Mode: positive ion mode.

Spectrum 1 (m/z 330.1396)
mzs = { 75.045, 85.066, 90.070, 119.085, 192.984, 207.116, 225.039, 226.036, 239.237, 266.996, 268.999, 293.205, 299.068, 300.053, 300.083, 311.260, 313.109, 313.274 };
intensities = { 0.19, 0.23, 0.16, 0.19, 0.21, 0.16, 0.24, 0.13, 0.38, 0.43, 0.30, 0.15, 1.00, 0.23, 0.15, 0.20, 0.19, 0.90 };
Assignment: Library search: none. No confident formula. By mass alone: 119.085 C9H11+, 75.045 C3H7O2+. Retention time: 425 s.

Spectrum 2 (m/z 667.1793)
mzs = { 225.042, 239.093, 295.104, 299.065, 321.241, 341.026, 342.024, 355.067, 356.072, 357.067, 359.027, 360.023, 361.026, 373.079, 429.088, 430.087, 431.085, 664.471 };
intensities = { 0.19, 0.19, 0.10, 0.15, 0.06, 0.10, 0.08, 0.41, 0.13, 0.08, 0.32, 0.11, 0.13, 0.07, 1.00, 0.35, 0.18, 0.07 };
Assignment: Likely siloxane background ion. (p = 0.95). Retention time: 508 s.

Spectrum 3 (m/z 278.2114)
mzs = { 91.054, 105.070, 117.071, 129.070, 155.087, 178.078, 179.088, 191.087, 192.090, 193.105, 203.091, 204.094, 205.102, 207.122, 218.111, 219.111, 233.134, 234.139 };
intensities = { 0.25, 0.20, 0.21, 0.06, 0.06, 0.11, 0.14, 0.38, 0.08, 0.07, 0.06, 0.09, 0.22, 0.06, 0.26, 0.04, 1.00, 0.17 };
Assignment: Ion formula probably C17H28NO2+. The call may need more than this one scan. Retention time: 252 s.

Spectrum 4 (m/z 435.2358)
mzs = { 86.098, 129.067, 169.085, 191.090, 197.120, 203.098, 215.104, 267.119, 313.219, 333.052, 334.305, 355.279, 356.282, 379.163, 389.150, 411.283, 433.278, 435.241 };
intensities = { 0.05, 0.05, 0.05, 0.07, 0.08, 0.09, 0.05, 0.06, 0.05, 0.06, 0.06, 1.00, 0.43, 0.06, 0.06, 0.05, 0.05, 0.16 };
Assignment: [M+Na]+ of C19H40O7S; a weak lead is 2-[2-(2-tridecoxyethoxy)ethoxy]ethyl hydrogen sulfate, CCCCCCCCCCCCCOCCOCCOCCOS(=O)(=O)O or something close to it. This scan alone may not settle the call. (p = 0.64). Retention time: 381 s.
Annotated peaks: m/z 191.090 C12H15S+; m/z 355.279 C19H40NaO4+ (loss of SO3); m/z 435.241 precursor
Ranked candidates for C19H40O7S [M+Na]+: 2-[2-(2-tridecoxyethoxy)ethoxy]ethyl hydrogen sulfate, CCCCCCCCCCCCCOCCOCCOCCOS(=O)(=O)O: 0.64; not listed: 0.36

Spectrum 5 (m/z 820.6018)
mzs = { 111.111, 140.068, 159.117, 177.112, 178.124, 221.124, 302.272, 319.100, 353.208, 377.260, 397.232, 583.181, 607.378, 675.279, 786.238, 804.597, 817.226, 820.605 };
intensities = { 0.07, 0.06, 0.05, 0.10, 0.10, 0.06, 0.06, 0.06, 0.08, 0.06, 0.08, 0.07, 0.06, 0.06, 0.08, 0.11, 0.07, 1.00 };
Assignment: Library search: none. No confident formula. By mass alone: 159.117 C12H15+. Retention time: 390 s.

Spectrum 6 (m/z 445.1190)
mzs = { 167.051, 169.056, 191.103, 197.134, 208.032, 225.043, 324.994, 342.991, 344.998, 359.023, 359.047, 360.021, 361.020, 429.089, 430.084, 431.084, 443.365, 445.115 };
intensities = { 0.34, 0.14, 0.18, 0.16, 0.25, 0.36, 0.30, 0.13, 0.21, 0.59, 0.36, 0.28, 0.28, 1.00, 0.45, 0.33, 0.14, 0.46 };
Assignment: Likely siloxane background ion. This scan alone may not settle the call. (p = 0.93). Retention time: 507 s.

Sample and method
Organism or sample type: Homo sapiens
Instrument: maXis
Preparation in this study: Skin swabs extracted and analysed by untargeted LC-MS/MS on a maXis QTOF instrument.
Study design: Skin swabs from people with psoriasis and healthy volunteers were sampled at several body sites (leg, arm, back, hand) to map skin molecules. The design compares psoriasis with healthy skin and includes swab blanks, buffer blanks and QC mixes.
Material: skin swab
Clinical group: psoriasis
Data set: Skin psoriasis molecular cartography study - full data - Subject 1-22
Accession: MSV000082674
